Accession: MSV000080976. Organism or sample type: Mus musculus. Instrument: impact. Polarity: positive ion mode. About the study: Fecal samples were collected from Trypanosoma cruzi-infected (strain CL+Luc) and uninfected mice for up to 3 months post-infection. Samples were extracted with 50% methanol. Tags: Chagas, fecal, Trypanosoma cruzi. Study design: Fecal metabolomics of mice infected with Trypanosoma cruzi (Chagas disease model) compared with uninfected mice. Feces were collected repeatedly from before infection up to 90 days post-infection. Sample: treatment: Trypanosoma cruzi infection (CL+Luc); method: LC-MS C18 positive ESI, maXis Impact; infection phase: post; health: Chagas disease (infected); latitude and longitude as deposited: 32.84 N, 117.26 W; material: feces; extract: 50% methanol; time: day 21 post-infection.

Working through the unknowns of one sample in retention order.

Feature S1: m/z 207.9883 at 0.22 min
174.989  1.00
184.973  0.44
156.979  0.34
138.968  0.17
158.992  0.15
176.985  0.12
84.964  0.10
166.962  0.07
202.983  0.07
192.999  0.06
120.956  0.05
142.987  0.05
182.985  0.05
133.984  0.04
Likely inorganic or metal-containing ion.

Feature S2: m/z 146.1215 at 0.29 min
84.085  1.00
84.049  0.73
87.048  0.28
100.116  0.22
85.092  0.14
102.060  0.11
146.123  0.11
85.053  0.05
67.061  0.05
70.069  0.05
Losses from the precursor: CH2O2 to 100.116, C3H9N to 87.048.

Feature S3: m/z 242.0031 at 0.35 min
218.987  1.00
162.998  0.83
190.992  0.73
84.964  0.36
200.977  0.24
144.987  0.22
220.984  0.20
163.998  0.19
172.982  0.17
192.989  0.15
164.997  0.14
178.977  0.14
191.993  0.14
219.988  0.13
Likely inorganic or metal-containing ion.

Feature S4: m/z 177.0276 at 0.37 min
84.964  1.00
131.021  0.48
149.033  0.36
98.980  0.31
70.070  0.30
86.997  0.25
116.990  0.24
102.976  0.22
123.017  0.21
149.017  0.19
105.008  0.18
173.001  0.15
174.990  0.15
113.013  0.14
Losses from the precursor: CO to 149.033, CH2O2 to 131.021, CH2O2 + H2O to 113.013, C6H6 to 98.980.

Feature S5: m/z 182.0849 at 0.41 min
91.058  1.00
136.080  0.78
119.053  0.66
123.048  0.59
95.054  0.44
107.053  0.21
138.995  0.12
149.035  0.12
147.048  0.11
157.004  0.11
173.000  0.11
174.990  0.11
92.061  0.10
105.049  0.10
Tentative formulas, best first: C6H16NO3S+ (48% of fragment height). The first would be C6H15NO3S as [M+H]+. Under C6H16NO3S+: assigned ions: 147.048 C6H11O2S+, 136.080 C5H14NOS+, 123.048 C4H11O2S+, 119.053 C5H11OS+, 107.053 C4H11OS+, 91.058 C4H11S+. Losses from the precursor: H2O + NH3 to 147.048, CH2O2 to 136.080, C2H5NO2 to 107.053.

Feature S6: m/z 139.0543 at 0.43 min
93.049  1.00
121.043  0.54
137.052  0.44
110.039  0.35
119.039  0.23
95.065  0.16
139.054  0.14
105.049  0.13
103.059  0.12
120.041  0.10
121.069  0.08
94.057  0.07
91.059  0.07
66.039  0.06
Losses from the precursor: H2O to 121.043, CO2 to 95.065, CH2O2 to 93.049.

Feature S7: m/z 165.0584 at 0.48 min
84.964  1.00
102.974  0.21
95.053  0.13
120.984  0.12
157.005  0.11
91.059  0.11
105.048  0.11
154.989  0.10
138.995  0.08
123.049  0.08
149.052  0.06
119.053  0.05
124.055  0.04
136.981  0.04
Likely inorganic or metal-containing ion. This scan alone may not settle the call.

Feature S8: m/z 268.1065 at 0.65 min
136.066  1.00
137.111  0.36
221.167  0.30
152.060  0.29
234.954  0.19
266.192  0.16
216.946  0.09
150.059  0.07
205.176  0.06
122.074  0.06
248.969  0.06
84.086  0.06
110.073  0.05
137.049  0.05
Tentative composition C10H14N5O4+. This scan alone may not settle the call. Some main peaks are unassigned, so the spectrum may be mixed.

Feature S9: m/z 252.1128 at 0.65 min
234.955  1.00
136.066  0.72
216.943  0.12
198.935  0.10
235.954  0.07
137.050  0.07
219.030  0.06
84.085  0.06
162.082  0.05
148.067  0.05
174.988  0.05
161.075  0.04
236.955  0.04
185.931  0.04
Tentative composition C10H14N5O3+. This scan alone may not settle the call. Some main peaks are unassigned, so the spectrum may be mixed.

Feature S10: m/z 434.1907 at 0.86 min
434.191  1.00 [C17H32N5O4S2+ (precursor)]
169.101  0.49 [C13H13+]
201.073  0.32
127.091  0.21
392.181  0.16 [C15H30N5O3S2+ (loss of C2H2O)]
323.161  0.14 [C12H27N4O2S2+]
246.032  0.13
257.200  0.11
272.145  0.10 [C12H22N3O2S+]
228.023  0.10
416.182  0.10 [C17H30N5O3S2+ (loss of H2O)]
374.170  0.09 [C15H28N5O2S2+ (loss of C2H4O2)]
306.132  0.09 [C12H24N3O2S2+]
240.175  0.08
Likely formula C17H31N5O4S2 ([M+H]+, ion C17H32N5O4S2+). This scan alone may not settle the call.

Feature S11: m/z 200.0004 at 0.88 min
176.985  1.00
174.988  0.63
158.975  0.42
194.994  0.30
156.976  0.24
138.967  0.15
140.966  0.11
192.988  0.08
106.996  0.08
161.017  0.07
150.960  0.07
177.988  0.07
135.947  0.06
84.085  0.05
Likely inorganic or metal-containing ion.

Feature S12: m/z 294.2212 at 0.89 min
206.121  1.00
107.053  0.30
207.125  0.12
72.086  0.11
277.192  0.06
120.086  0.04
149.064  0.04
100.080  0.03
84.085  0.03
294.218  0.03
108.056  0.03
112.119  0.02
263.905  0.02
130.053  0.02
Tentative composition C16H28N3O2+. This scan alone may not settle the call. Some main peaks are unassigned, so the spectrum may be mixed.

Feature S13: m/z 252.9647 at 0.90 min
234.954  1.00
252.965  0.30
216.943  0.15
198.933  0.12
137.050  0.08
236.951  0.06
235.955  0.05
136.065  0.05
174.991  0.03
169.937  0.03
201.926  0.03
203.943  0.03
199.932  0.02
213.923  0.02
Likely inorganic or metal-containing ion.

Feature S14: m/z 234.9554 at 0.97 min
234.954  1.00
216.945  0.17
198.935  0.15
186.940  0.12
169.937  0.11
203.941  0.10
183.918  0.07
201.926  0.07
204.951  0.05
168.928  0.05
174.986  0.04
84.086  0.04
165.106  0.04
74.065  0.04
Likely inorganic or metal-containing ion.

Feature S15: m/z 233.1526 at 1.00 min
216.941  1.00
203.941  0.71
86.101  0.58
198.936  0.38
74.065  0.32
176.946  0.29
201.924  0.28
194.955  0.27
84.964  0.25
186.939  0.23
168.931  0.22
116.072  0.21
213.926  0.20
The ion is C10H21N2O4+. This scan alone may not settle the call. Some main peaks are unassigned, so the spectrum may be mixed.

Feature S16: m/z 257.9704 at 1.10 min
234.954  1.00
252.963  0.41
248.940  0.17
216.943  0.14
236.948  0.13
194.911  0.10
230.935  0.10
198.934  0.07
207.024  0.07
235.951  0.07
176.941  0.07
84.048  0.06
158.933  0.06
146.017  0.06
Likely inorganic or metal-containing ion.

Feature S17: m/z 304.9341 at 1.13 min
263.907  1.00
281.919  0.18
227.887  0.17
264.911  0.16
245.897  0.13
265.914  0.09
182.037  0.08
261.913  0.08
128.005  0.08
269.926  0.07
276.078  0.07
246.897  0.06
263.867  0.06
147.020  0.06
Likely inorganic or metal-containing ion.

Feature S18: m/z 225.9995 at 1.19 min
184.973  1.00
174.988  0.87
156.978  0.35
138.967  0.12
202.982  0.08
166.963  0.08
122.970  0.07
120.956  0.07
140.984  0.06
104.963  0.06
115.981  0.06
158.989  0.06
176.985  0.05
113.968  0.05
Likely inorganic or metal-containing ion.

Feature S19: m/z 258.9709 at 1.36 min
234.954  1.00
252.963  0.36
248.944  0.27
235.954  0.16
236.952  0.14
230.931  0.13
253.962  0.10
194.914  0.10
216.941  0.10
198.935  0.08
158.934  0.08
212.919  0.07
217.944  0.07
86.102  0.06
Likely inorganic or metal-containing ion.

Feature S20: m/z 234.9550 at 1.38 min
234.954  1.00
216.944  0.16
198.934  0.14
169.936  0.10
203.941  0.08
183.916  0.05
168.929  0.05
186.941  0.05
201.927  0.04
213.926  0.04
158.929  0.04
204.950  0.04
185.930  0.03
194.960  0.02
Likely inorganic or metal-containing ion.

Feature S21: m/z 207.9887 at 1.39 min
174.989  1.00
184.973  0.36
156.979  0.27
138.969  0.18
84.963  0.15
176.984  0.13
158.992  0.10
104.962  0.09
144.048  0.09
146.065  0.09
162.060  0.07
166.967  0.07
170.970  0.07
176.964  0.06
Likely inorganic or metal-containing ion.

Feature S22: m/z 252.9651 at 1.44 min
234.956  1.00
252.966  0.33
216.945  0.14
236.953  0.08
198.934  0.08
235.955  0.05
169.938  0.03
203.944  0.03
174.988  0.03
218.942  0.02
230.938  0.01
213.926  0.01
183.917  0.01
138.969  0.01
Likely inorganic or metal-containing ion.

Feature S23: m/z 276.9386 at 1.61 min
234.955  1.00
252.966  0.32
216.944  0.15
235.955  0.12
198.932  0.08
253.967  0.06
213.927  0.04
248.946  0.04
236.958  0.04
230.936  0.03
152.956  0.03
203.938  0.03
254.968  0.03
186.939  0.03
Likely inorganic or metal-containing ion.

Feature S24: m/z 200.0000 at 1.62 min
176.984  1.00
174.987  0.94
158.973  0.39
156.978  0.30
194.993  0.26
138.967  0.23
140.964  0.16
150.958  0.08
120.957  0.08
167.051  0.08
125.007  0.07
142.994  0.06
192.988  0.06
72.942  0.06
Likely inorganic or metal-containing ion.

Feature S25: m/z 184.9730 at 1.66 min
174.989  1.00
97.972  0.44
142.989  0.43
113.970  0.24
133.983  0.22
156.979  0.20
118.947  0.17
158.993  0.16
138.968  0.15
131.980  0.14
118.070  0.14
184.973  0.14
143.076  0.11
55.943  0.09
Likely inorganic or metal-containing ion.

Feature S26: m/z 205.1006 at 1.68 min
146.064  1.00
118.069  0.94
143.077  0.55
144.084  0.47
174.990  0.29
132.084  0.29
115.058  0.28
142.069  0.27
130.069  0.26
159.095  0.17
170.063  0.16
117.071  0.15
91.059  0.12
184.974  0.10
Likely formula C11H12N2O2 ([M+H]+, ion C11H13N2O2+). Some main peaks are unassigned, so the spectrum may be mixed.

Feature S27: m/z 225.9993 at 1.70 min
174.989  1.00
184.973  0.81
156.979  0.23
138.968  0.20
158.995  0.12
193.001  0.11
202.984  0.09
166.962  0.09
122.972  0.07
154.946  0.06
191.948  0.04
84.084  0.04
Likely inorganic or metal-containing ion.

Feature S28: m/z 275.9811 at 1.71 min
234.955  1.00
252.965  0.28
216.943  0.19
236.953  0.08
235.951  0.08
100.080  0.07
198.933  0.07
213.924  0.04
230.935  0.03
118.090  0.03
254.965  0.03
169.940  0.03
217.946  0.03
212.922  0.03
Likely inorganic or metal-containing ion.

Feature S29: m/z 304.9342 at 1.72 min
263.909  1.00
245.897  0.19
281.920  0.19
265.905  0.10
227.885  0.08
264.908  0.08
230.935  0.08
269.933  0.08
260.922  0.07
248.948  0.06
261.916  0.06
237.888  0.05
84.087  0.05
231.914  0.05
Likely inorganic or metal-containing ion.
